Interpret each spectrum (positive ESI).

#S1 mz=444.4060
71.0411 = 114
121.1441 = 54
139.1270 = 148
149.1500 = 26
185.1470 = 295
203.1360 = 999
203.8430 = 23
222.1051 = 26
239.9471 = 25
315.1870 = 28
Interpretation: Tentative composition C26H54NO4+. This scan alone may not settle the call. Much of the strong signal is not assigned to this ion. It comes off at 0.0 min.

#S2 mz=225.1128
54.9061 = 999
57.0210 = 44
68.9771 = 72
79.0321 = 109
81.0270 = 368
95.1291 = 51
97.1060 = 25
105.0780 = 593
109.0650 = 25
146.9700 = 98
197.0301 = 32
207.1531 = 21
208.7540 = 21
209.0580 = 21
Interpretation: Tentative composition C12H17O4+. This scan alone may not settle the call. Much of the strong signal is not assigned to this ion. It comes off at 0.0 min.

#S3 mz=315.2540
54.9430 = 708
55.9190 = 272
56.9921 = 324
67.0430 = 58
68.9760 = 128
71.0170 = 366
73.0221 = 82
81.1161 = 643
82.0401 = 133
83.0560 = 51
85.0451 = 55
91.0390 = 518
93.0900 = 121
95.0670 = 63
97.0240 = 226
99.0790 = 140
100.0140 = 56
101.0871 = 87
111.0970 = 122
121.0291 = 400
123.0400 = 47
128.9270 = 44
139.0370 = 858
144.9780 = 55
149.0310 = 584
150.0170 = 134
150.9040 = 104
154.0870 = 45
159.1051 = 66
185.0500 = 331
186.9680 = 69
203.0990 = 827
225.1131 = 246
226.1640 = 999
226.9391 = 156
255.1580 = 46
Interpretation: Not annotated. It comes off at 0.0 min.

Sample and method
Organism or sample type: Homo sapiens
Acquired on: Orbitrap Eclipse
Sample metadata: material: plasma (NIST SRM 1950 reference material); method: MS/MS in quadrupole linear ion trap
Study: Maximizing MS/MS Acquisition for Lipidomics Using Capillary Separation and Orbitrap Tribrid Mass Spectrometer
